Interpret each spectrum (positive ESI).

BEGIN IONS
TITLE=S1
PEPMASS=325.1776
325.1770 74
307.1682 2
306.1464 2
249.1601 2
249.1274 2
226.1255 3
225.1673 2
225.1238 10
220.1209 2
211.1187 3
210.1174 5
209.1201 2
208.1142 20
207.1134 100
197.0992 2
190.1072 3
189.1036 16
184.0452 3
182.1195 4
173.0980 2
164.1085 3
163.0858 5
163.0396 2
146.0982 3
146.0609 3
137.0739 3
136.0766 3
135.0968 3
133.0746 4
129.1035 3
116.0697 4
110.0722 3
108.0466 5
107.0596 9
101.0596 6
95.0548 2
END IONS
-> Ion formula probably C16H25N2O5+. (p = 0.84). Retention time: 146 s.
Annotated peaks: 325.1770 precursor; 225.1238 C11H17N2O3+; 207.1134 C11H15N2O2+; 189.1036 C11H13N2O+; 163.0858 C9H11N2O+; 116.0697 C5H10NO2+; 107.0596 C6H7N2+; 101.0596 C5H9O2+

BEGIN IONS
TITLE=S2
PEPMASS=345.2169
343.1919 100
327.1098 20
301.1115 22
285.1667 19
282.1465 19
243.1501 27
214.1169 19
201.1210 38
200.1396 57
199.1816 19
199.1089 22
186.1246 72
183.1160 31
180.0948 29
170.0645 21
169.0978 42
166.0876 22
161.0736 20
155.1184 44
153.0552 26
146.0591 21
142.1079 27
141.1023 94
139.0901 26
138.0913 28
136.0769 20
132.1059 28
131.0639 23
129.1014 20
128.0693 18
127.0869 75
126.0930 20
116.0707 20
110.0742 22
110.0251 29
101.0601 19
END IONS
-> Ion C15H29N4O5+, likely [M+H]+ of C15H28N4O5; structure open. A better scan would help confirm this. (p = 0.84). Retention time: 147 s.
Annotated peaks: 282.1465 C13H20N3O4+; 214.1169 C9H16N3O3+; 200.1396 C9H18N3O2+; 199.1816 C11H23N2O+; 199.1089 C9H15N2O3+; 186.1246 C8H16N3O2+; 169.0978 C8H13N2O2+; 166.0876 C9H12NO2+; 155.1184 C8H15N2O+; 153.0552 C8H9O3+; 146.0591 C9H8NO+; 141.1023 C7H13N2O+; 138.0913 C8H12NO+; 136.0769 C8H10NO+; 129.1014 C6H13N2O+; 127.0869 C6H11N2O+; 126.0930 C7H12NO+; 116.0707 C5H10NO2+; 110.0251 C5H4NO2+; 101.0601 C5H9O2+

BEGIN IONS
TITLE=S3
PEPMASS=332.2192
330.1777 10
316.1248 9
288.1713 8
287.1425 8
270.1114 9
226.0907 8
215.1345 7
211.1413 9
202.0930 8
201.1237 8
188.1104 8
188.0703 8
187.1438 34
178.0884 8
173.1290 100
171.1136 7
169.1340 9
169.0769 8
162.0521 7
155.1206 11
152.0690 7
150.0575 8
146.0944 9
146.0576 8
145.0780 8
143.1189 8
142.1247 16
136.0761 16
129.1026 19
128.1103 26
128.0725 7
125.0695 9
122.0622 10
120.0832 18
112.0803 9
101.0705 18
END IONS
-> Ion C15H30N3O5+, likely [M+H]+ of C15H29N3O5; structure open. A better scan would help confirm this. (p = 0.93). Retention time: 148 s.
Annotated peaks: 201.1237 C9H17N2O3+; 187.1438 C9H19N2O2+; 178.0884 C10H12NO2+; 173.1290 C8H17N2O2+; 171.1136 C8H15N2O2+; 169.1340 C9H17N2O+; 169.0769 C11H9N2+; 162.0521 C4H8N3O4+; 152.0690 C8H10NO2+; 143.1189 C7H15N2O+; 136.0761 C8H10NO+; 129.1026 C6H13N2O+; 128.0725 C6H10NO2+; 125.0695 C6H9N2O+; 101.0705 C4H9N2O+

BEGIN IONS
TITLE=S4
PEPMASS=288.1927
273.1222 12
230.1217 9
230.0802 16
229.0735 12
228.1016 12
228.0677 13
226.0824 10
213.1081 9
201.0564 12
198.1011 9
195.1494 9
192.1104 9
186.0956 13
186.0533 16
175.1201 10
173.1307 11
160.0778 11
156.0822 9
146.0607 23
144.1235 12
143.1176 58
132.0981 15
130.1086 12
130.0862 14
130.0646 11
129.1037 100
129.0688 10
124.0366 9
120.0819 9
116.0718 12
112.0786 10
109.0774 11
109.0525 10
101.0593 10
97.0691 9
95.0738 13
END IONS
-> Ion formula probably C13H26N3O4+. (p = 0.59). Retention time: 152 s.
Ranked candidates for C13H25N3O4 [M+H]+: Val-Gly-Ile, CCC(C)C(NC(=O)CNC(=O)C(N)C(C)C)C(=O)O (0.05); Gly-Ile-Val, CCC(C)C(NC(=O)CN)C(=O)NC(C(=O)O)C(C)C (0.04); Gly-Val-Ile, CCC(C)C(NC(=O)C(NC(=O)CN)C(C)C)C(=O)O (0.03); something else (0.88)
Annotated peaks: 195.1494 C11H19N2O+; 156.0822 C11H10N+; 146.0607 C9H8NO+; 143.1176 C7H15N2O+; 130.0862 C6H12NO2+; 130.0646 C9H8N+; 129.1037 C6H13N2O+; 129.0688 C10H9+; 120.0819 C8H10N+; 116.0718 C5H10NO2+; 109.0774 C6H9N2+; 101.0593 C5H9O2+

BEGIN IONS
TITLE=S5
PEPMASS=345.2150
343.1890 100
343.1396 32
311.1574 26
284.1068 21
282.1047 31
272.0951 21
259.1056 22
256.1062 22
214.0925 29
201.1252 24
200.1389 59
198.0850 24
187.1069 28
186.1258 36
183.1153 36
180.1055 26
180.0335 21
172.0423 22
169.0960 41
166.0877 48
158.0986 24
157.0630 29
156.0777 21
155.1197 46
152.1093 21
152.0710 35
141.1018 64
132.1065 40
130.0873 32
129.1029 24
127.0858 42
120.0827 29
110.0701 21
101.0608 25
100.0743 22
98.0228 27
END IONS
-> Ion C15H29N4O5+, likely [M+H]+ of C15H28N4O5; structure open. A better scan would help confirm this. (p = 0.88). Retention time: 152 s.
Annotated peaks: 259.1056 C9H15N4O5+; 200.1389 C9H18N3O2+; 187.1069 C8H15N2O3+; 169.0960 C8H13N2O2+; 166.0877 C9H12NO2+; 156.0777 C6H10N3O2+; 155.1197 C8H15N2O+; 152.0710 C8H10NO2+; 141.1018 C7H13N2O+; 130.0873 C6H12NO2+; 129.1029 C6H13N2O+; 127.0858 C6H11N2O+; 120.0827 C8H10N+; 110.0701 C5H8N3+; 101.0608 C5H9O2+; 98.0228 C4H4NO2+

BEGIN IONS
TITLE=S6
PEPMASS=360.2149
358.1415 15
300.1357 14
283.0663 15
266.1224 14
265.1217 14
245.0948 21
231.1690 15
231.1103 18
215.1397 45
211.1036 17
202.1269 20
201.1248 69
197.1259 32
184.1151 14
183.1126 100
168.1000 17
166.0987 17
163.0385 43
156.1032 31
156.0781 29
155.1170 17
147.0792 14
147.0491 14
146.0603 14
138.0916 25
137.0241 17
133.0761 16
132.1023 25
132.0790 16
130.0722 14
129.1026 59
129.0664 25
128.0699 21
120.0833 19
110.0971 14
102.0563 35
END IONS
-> Ion C16H30N3O6+, likely [M+H]+ of C16H29N3O6; structure open. A better scan would help confirm this. (p = 0.85). Retention time: 153 s.
Annotated peaks: 231.1690 C11H23N2O3+; 215.1397 C10H19N2O3+; 201.1248 C9H17N2O3+; 183.1126 C9H15N2O2+; 168.1000 C9H14NO2+; 163.0385 C9H7O3+; 156.1032 C8H14NO2+; 155.1170 C8H15N2O+; 146.0603 C9H8NO+; 138.0916 C8H12NO+; 137.0241 C7H5O3+; 133.0761 C8H9N2+; 132.1023 C6H14NO2+; 129.1026 C6H13N2O+; 129.0664 C5H9N2O2+; 128.0699 C6H10NO2+; 110.0971 C7H12N+; 102.0563 C4H8NO2+

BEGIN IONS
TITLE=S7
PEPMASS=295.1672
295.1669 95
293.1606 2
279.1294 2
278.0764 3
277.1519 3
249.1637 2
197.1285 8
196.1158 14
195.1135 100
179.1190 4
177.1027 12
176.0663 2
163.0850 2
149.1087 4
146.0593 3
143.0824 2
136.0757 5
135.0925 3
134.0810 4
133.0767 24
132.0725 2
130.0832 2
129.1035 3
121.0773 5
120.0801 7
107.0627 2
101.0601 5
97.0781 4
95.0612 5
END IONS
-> Ion formula probably C15H23N2O4+. (p = 0.61). Retention time: 154 s.
Annotated peaks: 197.1285 C10H17N2O2+; 195.1135 C10H15N2O2+; 177.1027 C10H13N2O+; 149.1087 C9H13N2+; 136.0757 C8H10NO+; 133.0767 C8H9N2+; 121.0773 C7H9N2+; 120.0801 C8H10N+; 101.0601 C5H9O2+; 95.0612 C5H7N2+

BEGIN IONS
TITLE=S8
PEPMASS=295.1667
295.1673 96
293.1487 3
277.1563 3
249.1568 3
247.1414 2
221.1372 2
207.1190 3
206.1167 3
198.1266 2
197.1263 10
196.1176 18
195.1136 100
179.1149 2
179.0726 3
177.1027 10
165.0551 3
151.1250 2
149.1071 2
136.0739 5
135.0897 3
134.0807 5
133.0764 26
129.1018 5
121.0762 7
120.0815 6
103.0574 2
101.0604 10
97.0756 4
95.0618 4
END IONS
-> Ion formula probably C15H23N2O4+. (p = 0.61). Retention time: 156 s.
Annotated peaks: 295.1673 precursor; 197.1263 C10H17N2O2+; 195.1136 C10H15N2O2+; 177.1027 C10H13N2O+; 133.0764 C8H9N2+; 129.1018 C6H13N2O+; 121.0762 C7H9N2+; 120.0815 C8H10N+; 101.0604 C5H9O2+; 95.0618 C5H7N2+

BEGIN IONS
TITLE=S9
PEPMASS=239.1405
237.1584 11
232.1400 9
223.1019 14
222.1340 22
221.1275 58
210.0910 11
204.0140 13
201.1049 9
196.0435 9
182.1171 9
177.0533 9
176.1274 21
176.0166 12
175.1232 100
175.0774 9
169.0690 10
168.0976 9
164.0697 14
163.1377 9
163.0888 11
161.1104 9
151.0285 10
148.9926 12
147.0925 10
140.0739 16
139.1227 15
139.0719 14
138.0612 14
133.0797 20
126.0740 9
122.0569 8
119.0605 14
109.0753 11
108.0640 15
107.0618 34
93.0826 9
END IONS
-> Ion C12H19N2O3+, likely [M+H]+ of C12H18N2O3; structure open. A better scan would help confirm this. (p = 0.92). Retention time: 160 s.
Annotated peaks: 221.1275 C12H17N2O2+; 182.1171 C10H16NO2+; 175.1232 C11H15N2+; 175.0774 C11H11O2+; 164.0697 C9H10NO2+; 147.0925 C9H11N2+; 139.1227 C8H15N2+; 119.0605 C7H7N2+; 109.0753 C6H9N2+; 107.0618 C6H7N2+

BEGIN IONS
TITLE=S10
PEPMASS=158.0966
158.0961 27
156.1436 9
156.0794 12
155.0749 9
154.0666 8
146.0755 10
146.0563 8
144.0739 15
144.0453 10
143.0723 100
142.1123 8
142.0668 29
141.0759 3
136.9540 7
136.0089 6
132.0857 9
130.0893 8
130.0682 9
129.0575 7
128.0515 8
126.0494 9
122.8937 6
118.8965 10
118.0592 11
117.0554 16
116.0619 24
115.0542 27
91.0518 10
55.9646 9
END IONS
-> Ion C11H12N+, likely [M+H]+ of C11H11N; structure open. A better scan would help confirm this. (p = 0.84). Retention time: 163 s.
Annotated peaks: 158.0961 precursor; 142.0668 C10H8N+; 115.0542 C9H7+

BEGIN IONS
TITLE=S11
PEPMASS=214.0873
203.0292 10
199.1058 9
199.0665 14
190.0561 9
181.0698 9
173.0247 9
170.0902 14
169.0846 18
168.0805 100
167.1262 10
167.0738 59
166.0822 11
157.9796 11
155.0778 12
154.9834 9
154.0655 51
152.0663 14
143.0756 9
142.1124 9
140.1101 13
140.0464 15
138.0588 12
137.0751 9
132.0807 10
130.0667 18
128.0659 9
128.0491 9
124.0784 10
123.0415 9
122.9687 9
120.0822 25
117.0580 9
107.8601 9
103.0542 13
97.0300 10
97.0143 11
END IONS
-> Ion C13H12NO2+, likely [M+H]+ of C13H11NO2; structure open. (p = 0.74). Retention time: 164 s.
Ranked candidates for C13H11NO2 [M+H]+: 2,3-dihydro-1H-cyclopenta[b]quinoline-9-carboxylic acid, O=C(O)c1c2c(nc3ccccc13)CCC2 (0.19); something else (0.81)
Annotated peaks: 168.0805 C12H10N+; 154.0655 C11H8N+; 132.0807 C9H10N+; 130.0667 C9H8N+; 128.0491 C9H6N+; 103.0542 C8H7+; 97.0300 C5H5O2+

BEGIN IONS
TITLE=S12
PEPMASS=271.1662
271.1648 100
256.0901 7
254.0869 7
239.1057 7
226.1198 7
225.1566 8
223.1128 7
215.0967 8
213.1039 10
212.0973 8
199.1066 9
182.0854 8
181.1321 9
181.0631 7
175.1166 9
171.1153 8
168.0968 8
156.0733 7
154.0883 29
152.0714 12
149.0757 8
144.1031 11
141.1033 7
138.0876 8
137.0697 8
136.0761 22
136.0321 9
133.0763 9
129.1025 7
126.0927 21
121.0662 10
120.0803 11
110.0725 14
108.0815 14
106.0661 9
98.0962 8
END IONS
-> Ion formula probably C13H23N2O4+. A better scan would help confirm this. (p = 0.72). Retention time: 164 s.
Annotated peaks: 271.1648 precursor; 199.1066 C9H15N2O3+; 181.1321 C10H17N2O+; 152.0714 C8H10NO2+; 144.1031 C7H14NO2+; 141.1033 C7H13N2O+; 137.0697 C7H9N2O+; 136.0761 C8H10NO+; 133.0763 C8H9N2+; 129.1025 C6H13N2O+; 126.0927 C7H12NO+; 121.0662 C8H9O+; 120.0803 C8H10N+; 108.0815 C7H10N+; 106.0661 C7H8N+; 98.0962 C6H12N+

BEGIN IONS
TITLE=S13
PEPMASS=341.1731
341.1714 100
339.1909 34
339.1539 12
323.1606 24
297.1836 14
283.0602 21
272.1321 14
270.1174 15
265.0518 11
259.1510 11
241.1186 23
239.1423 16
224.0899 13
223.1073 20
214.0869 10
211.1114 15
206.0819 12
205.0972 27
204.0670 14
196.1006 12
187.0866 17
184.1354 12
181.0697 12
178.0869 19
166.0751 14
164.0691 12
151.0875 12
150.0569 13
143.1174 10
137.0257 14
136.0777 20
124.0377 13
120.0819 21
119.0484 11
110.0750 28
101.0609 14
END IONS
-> Ion formula probably C16H25N2O6+. A better scan would help confirm this. (p = 0.65). Retention time: 167 s.
Ranked candidates for C16H24N2O6 [M+H]+: Cc1cccc(C(O)CN(CCO)C(=O)OC(C)(C)C)c1[N+](=O)[O-] (0.21); something else (0.79)
Annotated peaks: 341.1714 precursor; 323.1606 C16H23N2O5+; 297.1836 C15H25N2O4+; 259.1510 C13H23O5+; 241.1186 C11H17N2O4+; 224.0899 C11H14NO4+; 223.1073 C11H15N2O3+; 214.0869 C13H12NO2+; 211.1114 C15H15O+; 206.0819 C11H12NO3+; 205.0972 C11H13N2O2+; 187.0866 C11H11N2O+; 184.1354 C10H18NO2+; 181.0697 C6H13O6+; 178.0869 C10H12NO2+; 164.0691 C9H10NO2+; 151.0875 C8H11N2O+; 150.0569 C8H8NO2+; 143.1174 C7H15N2O+; 124.0377 C6H6NO2+; 120.0819 C8H10N+; 119.0484 C8H7O+; 101.0609 C5H9O2+

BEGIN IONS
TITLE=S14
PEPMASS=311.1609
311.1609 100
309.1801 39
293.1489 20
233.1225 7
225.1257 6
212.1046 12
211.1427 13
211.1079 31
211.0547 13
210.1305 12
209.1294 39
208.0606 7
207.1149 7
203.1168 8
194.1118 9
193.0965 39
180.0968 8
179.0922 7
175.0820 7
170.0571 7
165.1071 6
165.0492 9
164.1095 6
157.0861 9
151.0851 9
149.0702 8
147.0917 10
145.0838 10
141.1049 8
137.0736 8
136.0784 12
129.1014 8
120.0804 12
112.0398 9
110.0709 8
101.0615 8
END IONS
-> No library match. No confident formula. Precursor loses H2O to 293.1489. By mass alone: 101.0615 C5H9O2+. Retention time: 171 s.

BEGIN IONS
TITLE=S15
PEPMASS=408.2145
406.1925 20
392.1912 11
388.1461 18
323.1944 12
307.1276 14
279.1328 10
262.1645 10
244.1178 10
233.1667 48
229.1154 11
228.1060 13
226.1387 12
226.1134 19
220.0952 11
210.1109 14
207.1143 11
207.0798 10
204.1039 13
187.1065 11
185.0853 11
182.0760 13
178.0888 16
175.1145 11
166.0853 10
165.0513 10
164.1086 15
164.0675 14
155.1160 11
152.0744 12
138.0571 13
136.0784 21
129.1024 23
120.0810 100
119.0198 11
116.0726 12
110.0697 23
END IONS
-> Ion formula probably C20H30N3O6+. A better scan would help confirm this. (p = 0.73). Retention time: 171 s.
Ranked candidates for C20H29N3O6 [M+H]+: Phe-Leu-Glu, CC(C)CC(NC(=O)C(N)Cc1ccccc1)C(=O)NC(CCC(=O)O)C(=O)O (0.14); Phe-Ile-Glu, CCC(C)C(NC(=O)C(N)Cc1ccccc1)C(=O)NC(CCC(=O)O)C(=O)O (0.05); Phe-Glu-Leu, CC(C)CC(NC(=O)C(CCC(=O)O)NC(=O)C(N)Cc1ccccc1)C(=O)O (0.03); something else (0.78)
Annotated peaks: 323.1944 C17H27N2O4+; 307.1276 C15H19N2O5+; 279.1328 C14H19N2O4+; 262.1645 C12H24NO5+; 244.1178 C11H18NO5+; 233.1667 C14H21N2O+; 226.1387 C7H20N3O5+; 207.1143 C11H15N2O2+; 207.0798 C15H11O+; 204.1039 C12H14NO2+; 187.1065 C8H15N2O3+; 182.0760 C4H12N3O5+; 166.0853 C9H12NO2+; 165.0513 C4H9N2O5+; 164.1086 C10H14NO+; 164.0675 C4H10N3O4+; 155.1160 C8H15N2O+; 129.1024 C6H13N2O+; 120.0810 C8H10N+; 110.0697 C5H8N3+

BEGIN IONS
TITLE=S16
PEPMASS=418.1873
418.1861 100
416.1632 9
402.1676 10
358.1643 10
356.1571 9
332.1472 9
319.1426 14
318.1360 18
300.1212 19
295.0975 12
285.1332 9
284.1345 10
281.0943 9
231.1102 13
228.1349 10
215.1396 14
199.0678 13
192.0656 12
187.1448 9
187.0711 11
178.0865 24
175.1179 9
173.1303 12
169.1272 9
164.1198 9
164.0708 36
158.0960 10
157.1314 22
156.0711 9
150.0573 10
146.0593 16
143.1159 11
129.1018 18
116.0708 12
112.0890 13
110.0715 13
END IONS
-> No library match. No confident formula. Precursor loses C2H4O2 to 358.1643. By mass alone: 116.0708 C5H10NO2+. Retention time: 171 s.

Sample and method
Organism or sample type: Homo sapiens
Instrument: maXis
Study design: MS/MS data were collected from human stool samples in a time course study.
Material: stool
Method: maXis instrument, MS/MS
Title: Human Stool Study from Human Stool
Keywords: Human, Time Course, Stool
MassIVE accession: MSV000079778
